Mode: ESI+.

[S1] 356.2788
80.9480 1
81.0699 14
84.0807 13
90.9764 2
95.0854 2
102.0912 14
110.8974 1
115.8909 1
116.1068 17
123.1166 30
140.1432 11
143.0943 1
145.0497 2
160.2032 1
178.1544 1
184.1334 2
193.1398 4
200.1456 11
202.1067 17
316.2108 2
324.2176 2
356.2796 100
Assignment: Tentative composition C20H38NO4+. Eluted at 3.6 min.
Peaks:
- m/z 356.2796 C20H38NO4+ (precursor)
- m/z 202.1067 C9H16NO4+
- m/z 184.1334 C10H18NO2+
- m/z 145.0497 C6H9O4+
- m/z 140.1432 C9H18N+
- m/z 123.1166 C9H15+
- m/z 116.1068 C6H14NO+
- m/z 102.0912 C5H12NO+
- m/z 95.0854 C7H11+
- m/z 84.0807 C5H10N+
- m/z 81.0699 C6H9+

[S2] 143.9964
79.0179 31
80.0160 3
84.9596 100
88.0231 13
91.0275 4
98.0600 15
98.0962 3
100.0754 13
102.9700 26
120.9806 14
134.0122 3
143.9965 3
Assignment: Probably not a sample metabolite as such: calcium adduct ion, CaC3H6NO3+. Eluted at 3.6 min.

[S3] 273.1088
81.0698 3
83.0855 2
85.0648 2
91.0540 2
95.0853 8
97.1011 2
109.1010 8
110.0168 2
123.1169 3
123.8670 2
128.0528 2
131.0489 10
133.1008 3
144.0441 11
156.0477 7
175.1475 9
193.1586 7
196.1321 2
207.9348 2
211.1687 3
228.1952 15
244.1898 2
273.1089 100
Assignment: Tentative composition C14H18NaO4+. A better scan would help confirm this. Eluted at 3.7 min.

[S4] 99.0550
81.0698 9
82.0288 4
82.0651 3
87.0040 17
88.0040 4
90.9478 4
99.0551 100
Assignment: C4H7N2O+; most likely C4H6N2O as [M+H]+. No structure assigned. Eluted at 3.7 min.

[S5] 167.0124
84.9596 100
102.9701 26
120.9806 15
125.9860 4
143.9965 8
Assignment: Reads as inorganic or metal-containing ion. Eluted at 3.7 min.

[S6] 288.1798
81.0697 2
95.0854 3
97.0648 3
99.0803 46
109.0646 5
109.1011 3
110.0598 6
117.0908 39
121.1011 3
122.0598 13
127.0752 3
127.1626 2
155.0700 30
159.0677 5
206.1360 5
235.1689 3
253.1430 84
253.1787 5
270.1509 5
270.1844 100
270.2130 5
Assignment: C14H26NO5+; most likely C14H22O5 as [M+NH4]+. No structure assigned. Eluted at 3.7 min.
Peaks:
- m/z 253.1430 C14H21O4+ (loss of H2O + NH3)
- m/z 155.0700 C8H11O3+
- m/z 117.0908 C6H13O2+
- m/z 109.0646 C7H9O+
- m/z 99.0803 C6H11O+

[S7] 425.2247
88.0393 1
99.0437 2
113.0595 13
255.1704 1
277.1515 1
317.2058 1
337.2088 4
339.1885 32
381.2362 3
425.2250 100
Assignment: C19H34N2NaO7+; most likely C19H34N2O7 as [M+Na]+. No structure assigned. Likely class: Carboxylic acids and derivatives. Eluted at 3.8 min.
Peaks:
- m/z 425.2250 C19H34N2NaO7+ (precursor)
- m/z 381.2362 C18H34N2NaO5+ (loss of CO2)
- m/z 339.1885 C15H28N2NaO5+ (loss of C4H6O2)
- m/z 337.2088 C16H30N2NaO4+ (loss of C3H4O3)
- m/z 277.1515 C13H22N2NaO3+
- m/z 113.0595 C6H9O2+
- m/z 99.0437 C5H7O2+
Possible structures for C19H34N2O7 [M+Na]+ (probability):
- C=C(C)C(=O)OCCOC(=O)NCC(C)(C)CC(C)CCNC(=O)OCCO: 0.11
- C=C(C)C(=O)OCCOC(=O)NCCC(C)CC(C)(C)CNC(=O)OCCO: 0.09
- C=C(C)C(=O)OCCOC(=O)NCC(C)CC(C)(C)CCNC(=O)OCCO (in silico): 0.07
- C=C(C)C(=O)OCCOC(=O)NCCC(C)(C)CC(C)CNC(=O)OCCO (in silico): 0.06
- other: 0.67

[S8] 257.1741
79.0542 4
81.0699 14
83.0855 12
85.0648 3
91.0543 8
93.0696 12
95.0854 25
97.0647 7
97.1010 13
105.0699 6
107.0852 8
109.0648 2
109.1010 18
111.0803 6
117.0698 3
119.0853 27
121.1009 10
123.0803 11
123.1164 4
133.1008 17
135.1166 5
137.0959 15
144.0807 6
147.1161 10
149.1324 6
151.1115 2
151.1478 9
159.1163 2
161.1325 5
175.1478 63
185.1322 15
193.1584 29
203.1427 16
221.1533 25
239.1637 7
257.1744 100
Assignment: A weak lead: FA 14:2;O2, C14H24O4, [M+H]+. Eluted at 3.9 min.
Peaks:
- m/z 257.1744 C14H25O4+ (precursor)
- m/z 239.1637 C14H23O3+ (loss of H2O)
- m/z 221.1533 C14H21O2+ (loss of 2 H2O)
- m/z 203.1427 C14H19O+ (loss of 3 H2O)
- m/z 193.1584 C13H21O+ (loss of CH2O2 + H2O)
- m/z 185.1322 C14H17+ (loss of H8O4)
- m/z 175.1478 C13H19+ (loss of CH6O4)
- m/z 161.1325 C12H17+ (loss of C2H8O4)
- m/z 151.1478 C11H19+
- m/z 149.1324 C11H17+
- m/z 147.1161 C11H15+
- m/z 137.0959 C9H13O+
- m/z 135.1166 C10H15+
- m/z 133.1008 C10H13+
- m/z 123.1164 C9H15+
- m/z 123.0803 C8H11O+
- m/z 121.1009 C9H13+
- m/z 119.0853 C9H11+
- m/z 111.0803 C7H11O+
- m/z 109.1010 C8H13+
- m/z 107.0852 C8H11+
- m/z 105.0699 C8H9+
- m/z 97.1010 C7H13+
- m/z 97.0647 C6H9O+
- m/z 95.0854 C7H11+
- m/z 93.0696 C7H9+
- m/z 91.0543 C7H7+
- m/z 85.0648 C5H9O+
- m/z 83.0855 C6H11+
- m/z 81.0699 C6H9+
- m/z 79.0542 C6H7+

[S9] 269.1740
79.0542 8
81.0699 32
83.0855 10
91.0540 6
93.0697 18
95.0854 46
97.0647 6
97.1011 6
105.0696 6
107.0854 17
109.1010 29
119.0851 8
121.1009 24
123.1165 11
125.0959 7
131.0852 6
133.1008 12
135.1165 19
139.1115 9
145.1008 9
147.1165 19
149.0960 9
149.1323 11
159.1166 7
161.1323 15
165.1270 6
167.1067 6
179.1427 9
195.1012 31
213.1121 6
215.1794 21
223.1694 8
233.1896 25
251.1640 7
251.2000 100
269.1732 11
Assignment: The ion is C15H25O4+. Eluted at 3.9 min.
Peaks:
- m/z 269.1732 C15H25O4+ (precursor)
- m/z 251.1640 C15H23O3+ (loss of H2O)
- m/z 223.1694 C14H23O2+ (loss of CH2O2)
- m/z 213.1121 C11H17O4+ (loss of C4H8)
- m/z 195.1012 C11H15O3+ (loss of C4H10O)
- m/z 179.1427 C12H19O+ (loss of C3H6O3)
- m/z 167.1067 C10H15O2+
- m/z 165.1270 C11H17O+
- m/z 161.1323 C12H17+
- m/z 159.1166 C12H15+
- m/z 149.1323 C11H17+
- m/z 149.0960 C10H13O+
- m/z 147.1165 C11H15+
- m/z 145.1008 C11H13+
- m/z 139.1115 C9H15O+
- m/z 135.1165 C10H15+
- m/z 133.1008 C10H13+
- m/z 131.0852 C10H11+
- m/z 125.0959 C8H13O+
- m/z 123.1165 C9H15+
- m/z 121.1009 C9H13+
- m/z 119.0851 C9H11+
- m/z 109.1010 C8H13+
- m/z 107.0854 C8H11+
- m/z 105.0696 C8H9+
- m/z 97.1011 C7H13+
- m/z 97.0647 C6H9O+
- m/z 95.0854 C7H11+
- m/z 93.0697 C7H9+
- m/z 91.0540 C7H7+
- m/z 83.0855 C6H11+
- m/z 81.0699 C6H9+
- m/z 79.0542 C6H7+

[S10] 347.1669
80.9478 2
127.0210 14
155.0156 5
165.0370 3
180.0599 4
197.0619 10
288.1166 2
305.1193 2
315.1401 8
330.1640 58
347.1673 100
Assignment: Candidate ion formulas, none certain: C20H27O3S+ (score 0.37, explains 87%). Losses from the precursor: CH4O to 315.1401. Eluted at 4.0 min.

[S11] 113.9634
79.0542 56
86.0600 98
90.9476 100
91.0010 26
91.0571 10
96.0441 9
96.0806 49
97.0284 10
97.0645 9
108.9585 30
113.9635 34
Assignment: No annotation. Eluted at 4.0 min.

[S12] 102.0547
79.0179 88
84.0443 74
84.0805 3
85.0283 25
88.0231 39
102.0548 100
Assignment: C4H8NO2+; most likely C4H7NO2 as [M+H]+. No structure assigned. Eluted at 4.1 min.

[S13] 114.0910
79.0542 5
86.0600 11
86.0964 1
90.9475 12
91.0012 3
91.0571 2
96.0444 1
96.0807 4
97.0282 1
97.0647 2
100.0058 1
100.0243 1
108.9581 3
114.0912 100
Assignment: The ion is C6H12NO+. Eluted at 4.1 min.
Peaks:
- m/z 114.0912 C6H12NO+ (precursor)
- m/z 97.0647 C6H9O+ (loss of NH3)
- m/z 96.0807 C6H10N+ (loss of H2O)
- m/z 86.0964 C5H12N+ (loss of CO)
- m/z 86.0600 C4H8NO+ (loss of C2H4)
- m/z 79.0542 C6H7+ (loss of H2O + NH3)
Possible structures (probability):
- Aminocaproic acid, NCCCCCC(=O)O as [M+H-H2O]+: 0.30
- Caprolactam, OC1=NCCCCC1 as [M+H]+: 0.12
- Leucine, CC(C)CC(N)C(=O)O as [M+H-H2O]+: 0.03
- other: 0.55

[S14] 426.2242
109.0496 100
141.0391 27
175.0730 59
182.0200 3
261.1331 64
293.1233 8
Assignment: Candidate ion formulas, none certain: C23H33NNaO5+ (score 0.13, explains 100%). Eluted at 4.1 min.

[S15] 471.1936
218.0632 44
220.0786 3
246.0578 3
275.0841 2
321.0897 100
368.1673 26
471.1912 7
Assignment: C25H31N2O5S+; most likely C25H30N2O5S as [M+H]+. No structure assigned. Likely class: Carboxylic acids and derivatives. Eluted at 4.1 min.
Peaks:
- m/z 471.1912 C25H31N2O5S+ (precursor)
- m/z 368.1673 C22H26NO2S+
- m/z 321.0897 C15H17N2O4S+
- m/z 218.0632 C12H12NOS+

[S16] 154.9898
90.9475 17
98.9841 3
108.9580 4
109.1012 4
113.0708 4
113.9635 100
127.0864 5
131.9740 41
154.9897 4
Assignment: Reads as inorganic or metal-containing ion. Eluted at 4.1 min.

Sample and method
Species: Homo sapiens
MS platform: Q Exactive
Clinical group: no disease reported
Material: tooth powder
Method: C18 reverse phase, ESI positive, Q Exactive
Extract: methanol-water (1:1)
Project: phase2 1000 teeth
Keywords: Teeth, Stains
